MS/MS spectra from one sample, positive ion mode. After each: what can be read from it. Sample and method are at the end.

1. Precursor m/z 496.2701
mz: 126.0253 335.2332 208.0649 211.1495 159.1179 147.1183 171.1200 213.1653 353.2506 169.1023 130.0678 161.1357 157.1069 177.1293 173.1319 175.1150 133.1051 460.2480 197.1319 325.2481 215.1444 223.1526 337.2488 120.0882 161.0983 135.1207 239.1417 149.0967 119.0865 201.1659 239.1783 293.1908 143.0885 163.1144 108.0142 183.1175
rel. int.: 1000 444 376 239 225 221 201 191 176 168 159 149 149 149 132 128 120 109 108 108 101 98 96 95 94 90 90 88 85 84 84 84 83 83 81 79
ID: Ion C26H42NO6S+, likely [M+H]+ of C26H41NO6S; structure open. Retention time: 269 s.

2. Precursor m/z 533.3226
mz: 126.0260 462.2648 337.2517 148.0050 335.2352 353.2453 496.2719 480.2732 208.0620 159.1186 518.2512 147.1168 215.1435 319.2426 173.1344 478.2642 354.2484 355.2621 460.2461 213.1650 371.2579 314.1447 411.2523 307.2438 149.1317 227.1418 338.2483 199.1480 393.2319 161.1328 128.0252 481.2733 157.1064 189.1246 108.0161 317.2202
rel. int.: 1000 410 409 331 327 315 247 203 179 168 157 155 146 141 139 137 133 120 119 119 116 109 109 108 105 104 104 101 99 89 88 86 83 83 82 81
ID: The ion is C26H49N2O7S+. Class: Steroids and steroid derivatives. Retention time: 269 s.
Peak assignments: m/z 481.2733 C25H41N2O5S+ loss of CH8O2 | m/z 411.2523 C18H39N2O6S+ | m/z 393.2319 C19H37O6S+ | m/z 371.2579 C24H35O3+ | m/z 355.2621 C24H35O2+ | m/z 353.2453 C19H33N2O4+ | m/z 338.2483 C23H32NO+ | m/z 335.2352 C16H35N2O3S+ | m/z 307.2438 C23H31+ | m/z 215.1435 C15H19O+ | m/z 213.1650 C16H21+ | m/z 199.1480 C15H19+ | m/z 189.1246 C8H17N2O3+ | m/z 161.1328 C12H17+ | m/z 149.1317 C11H17+ | m/z 147.1168 C11H15+

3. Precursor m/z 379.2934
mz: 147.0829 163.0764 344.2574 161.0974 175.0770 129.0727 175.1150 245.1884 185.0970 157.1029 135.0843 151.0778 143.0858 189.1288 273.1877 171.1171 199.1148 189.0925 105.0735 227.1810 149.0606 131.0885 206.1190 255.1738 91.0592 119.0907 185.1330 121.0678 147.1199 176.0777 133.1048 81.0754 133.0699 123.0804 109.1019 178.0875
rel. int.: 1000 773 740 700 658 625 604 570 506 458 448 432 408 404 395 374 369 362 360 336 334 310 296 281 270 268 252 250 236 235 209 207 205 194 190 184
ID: Mass differences fit H2O + NH3 to 344.2574. Low-mass fragments fit 171.1171 C13H15+, 143.0858 C11H11+, 109.1019 C8H13+. Formula: undetermined. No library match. Retention time: 307 s.

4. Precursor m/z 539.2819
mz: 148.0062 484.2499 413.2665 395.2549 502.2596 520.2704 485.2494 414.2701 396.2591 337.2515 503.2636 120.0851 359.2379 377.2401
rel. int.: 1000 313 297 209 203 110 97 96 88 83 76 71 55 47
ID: Likely Taurocholic acid, CC(CCC(=O)NCCS(=O)(=O)O)C1CCC2C3C(O)CC4CC(O)CCC4(C)C3CC(O)C12C or a close isomer (C26H45NO7S, [M+Na]+). Class: Steroids and steroid derivatives. The selected precursor is its M+1 isotope peak. Retention time: 276 s.

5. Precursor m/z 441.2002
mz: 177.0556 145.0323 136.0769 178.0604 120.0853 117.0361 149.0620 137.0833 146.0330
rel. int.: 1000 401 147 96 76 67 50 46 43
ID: Likely Diferuloyl putrescine, COc1cc(C=CC(=O)NCCCCNC(=O)C=Cc2ccc(O)c(OC)c2)ccc1O or a close isomer (C24H28N2O6, [M+H]+). This scan alone may not settle the call. Retention time: 246 s.
Ranked candidates for C24H28N2O6 [M+H]+: Diferuloyl putrescine, COc1cc(C=CC(=O)NCCCCNC(=O)C=Cc2ccc(O)c(OC)c2)ccc1O: 0.42 | COc1ccc(C=CC(=O)NCCCCNC(=O)C=Cc2ccc(OC)c(O)c2)cc1O: 0.12 | not listed: 0.46
Peak assignments: m/z 177.0556 C10H9O3+

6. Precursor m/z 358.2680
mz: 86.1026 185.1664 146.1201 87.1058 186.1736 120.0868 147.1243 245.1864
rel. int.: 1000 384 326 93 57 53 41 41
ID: Tentative composition C18H36N3O4+. This scan alone may not settle the call. Much of the strong signal is not assigned to this ion. Retention time: 249 s.

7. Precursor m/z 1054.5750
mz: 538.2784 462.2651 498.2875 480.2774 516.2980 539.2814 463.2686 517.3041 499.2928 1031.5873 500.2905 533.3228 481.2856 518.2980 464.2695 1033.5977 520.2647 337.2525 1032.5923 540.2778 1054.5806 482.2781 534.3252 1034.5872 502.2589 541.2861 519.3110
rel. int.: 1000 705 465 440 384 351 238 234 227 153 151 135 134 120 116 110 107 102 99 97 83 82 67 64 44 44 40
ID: The ion is C52H90N2NaO14S2+. The selected precursor is its M+1 isotope peak. Retention time: 281 s.

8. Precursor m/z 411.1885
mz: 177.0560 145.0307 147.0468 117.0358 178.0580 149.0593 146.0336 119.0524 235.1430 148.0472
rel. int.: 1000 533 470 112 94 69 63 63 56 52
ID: The ion is C23H27N2O5+. This scan alone may not settle the call. Much of the strong signal is not assigned to this ion. Retention time: 259 s.

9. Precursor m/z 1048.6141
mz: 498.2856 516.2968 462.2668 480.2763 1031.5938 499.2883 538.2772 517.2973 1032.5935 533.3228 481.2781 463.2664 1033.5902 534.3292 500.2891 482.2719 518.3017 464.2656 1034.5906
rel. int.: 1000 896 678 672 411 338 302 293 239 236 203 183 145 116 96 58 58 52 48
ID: Tentative composition C52H94N3O14S2+. This ion alone may not settle the call. Retention time: 279 s.
Peak assignments: m/z 1033.5902 C51H91N3O14S2+• | m/z 1031.5938 C52H91N2O14S2+ loss of NH3

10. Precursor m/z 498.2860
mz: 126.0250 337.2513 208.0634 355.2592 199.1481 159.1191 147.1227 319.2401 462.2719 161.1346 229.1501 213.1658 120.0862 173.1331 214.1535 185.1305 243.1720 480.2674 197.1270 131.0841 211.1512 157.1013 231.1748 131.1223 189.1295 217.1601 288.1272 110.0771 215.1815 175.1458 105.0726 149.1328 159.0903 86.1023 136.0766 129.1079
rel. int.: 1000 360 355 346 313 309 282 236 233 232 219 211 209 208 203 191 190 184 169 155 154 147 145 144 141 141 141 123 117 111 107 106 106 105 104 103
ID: The ion is C26H44NO6S+. Retention time: 259 s.

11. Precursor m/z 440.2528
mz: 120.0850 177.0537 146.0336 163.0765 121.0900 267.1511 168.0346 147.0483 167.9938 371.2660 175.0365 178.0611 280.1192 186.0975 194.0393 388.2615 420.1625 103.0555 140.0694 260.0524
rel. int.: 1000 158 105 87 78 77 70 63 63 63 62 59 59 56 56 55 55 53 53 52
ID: Tentative composition C25H34N3O4+. Much of the strong signal is not assigned to this ion. Retention time: 290 s.

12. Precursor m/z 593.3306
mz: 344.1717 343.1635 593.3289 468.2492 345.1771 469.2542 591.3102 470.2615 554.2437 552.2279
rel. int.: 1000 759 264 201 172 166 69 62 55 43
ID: The ion is C33H45N4O6+. This scan alone may not settle the call. Retention time: 266 s.

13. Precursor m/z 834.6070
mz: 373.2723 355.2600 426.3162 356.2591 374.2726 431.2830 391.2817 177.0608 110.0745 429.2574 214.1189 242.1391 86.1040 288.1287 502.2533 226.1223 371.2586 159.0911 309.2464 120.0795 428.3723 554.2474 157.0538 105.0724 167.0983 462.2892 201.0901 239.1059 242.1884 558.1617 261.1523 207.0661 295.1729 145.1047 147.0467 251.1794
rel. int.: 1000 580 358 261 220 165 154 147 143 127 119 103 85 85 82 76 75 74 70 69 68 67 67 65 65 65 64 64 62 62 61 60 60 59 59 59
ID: Tentative composition C48H84NO10+. Retention time: 300 s.
Peak assignments: m/z 431.2830 C29H37NO2+• | m/z 429.2574 C33H33+ | m/z 428.3723 C25H50NO4+ | m/z 426.3162 C31H40N+ | m/z 373.2723 C24H37O3+ | m/z 371.2586 C24H35O3+ | m/z 356.2591 C23H34NO2+ | m/z 288.1287 C9H22NO9+ | m/z 251.1794 C19H23+ | m/z 242.1391 C12H20NO4+ | m/z 239.1059 C16H15O2+ | m/z 226.1223 C15H16NO+ | m/z 207.0661 C11H11O4+

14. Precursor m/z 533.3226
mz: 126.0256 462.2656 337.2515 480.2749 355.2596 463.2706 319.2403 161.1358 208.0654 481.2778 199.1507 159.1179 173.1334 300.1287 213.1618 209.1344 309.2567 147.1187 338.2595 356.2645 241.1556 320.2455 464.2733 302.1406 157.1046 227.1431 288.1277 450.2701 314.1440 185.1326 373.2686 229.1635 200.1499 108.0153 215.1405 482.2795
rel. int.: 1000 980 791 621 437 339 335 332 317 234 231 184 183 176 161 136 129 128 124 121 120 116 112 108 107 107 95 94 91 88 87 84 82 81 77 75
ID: [M+NH4]+ of C26H45NO7S; best candidate, uncertain: taurohyocholic acid, CC(CCC(=O)NCCS(=O)(=O)O)C1CCC2C3C(O)C(O)C4CC(O)CCC4(C)C3CCC12C. Class: Steroids and steroid derivatives. Retention time: 256 s.
Ranked candidates for C26H45NO7S [M+NH4]+: taurohyocholic acid, CC(CCC(=O)NCCS(=O)(=O)O)C1CCC2C3C(O)C(O)C4CC(O)CCC4(C)C3CCC12C: 0.67 | CC(CCC(=O)NCCS(=O)(=O)O)C1CCC2C3(O)CCC4CC(O)CCC4(C)C3CC(O)C12C: 0.05 | not listed: 0.28
Peak assignments: m/z 450.2701 C25H40NO4S+ loss of CH9NO3 | m/z 355.2596 C19H35N2O4+ | m/z 338.2595 C24H34O+• | m/z 319.2403 C16H35N2O2S+ | m/z 314.1440 C15H24NO4S+ | m/z 309.2567 C23H33+ | m/z 288.1277 C13H22NO4S+ | m/z 241.1556 C12H21N2O3+ | m/z 229.1635 C13H25OS+ | m/z 227.1431 C16H19O+ | m/z 199.1507 C12H23S+ | m/z 185.1326 C14H17+ | m/z 173.1334 C13H17+ | m/z 161.1358 C9H21S+ | m/z 159.1179 C12H15+ | m/z 157.1046 C9H17S+ | m/z 126.0256 C5H6N2S+•

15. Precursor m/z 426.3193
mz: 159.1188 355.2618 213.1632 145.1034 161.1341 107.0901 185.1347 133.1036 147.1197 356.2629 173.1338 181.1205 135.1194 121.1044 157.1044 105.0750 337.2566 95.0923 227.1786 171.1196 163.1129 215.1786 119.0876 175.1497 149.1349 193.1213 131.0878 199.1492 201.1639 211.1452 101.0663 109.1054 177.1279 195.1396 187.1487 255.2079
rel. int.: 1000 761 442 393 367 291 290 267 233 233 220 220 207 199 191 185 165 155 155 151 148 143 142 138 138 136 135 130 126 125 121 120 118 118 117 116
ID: The ion is C24H44NO5+. This scan alone may not settle the call. Much of the strong signal is not assigned to this ion. Retention time: 299 s.

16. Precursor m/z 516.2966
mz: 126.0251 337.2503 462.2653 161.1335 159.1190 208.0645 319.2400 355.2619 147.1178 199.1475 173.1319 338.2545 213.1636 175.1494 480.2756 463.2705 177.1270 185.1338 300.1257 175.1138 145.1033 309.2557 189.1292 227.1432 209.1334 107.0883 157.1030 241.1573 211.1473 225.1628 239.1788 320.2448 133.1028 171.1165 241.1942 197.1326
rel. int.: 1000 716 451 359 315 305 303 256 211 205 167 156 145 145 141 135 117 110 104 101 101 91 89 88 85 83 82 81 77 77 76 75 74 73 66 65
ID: The ion is C26H46NO7S+. Retention time: 255 s.

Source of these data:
Source: Mus musculus
Acquired on: maXis 4G
Sample metadata: material: stomach; extract: methanol-water (7:3); treatment: taurocholic acid gavage
Study: Bile acids gavage experiment
